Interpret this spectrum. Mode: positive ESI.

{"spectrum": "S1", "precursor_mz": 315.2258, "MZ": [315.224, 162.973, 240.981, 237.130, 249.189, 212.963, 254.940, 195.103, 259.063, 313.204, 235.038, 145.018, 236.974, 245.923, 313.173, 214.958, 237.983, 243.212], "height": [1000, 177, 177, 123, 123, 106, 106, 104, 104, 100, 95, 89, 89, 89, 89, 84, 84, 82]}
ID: Ion formula probably C14H32N2NaO4+. This ion alone may not settle the call. It comes off at 74 s.

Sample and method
Organism: Cyanobacteria
Mass spectrometer: maXis
Preparation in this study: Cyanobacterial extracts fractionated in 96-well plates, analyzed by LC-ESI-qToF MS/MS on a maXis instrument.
Sample: method: LC-ESI-qToF MS/MS, maXis
Project: Cyanobacteria
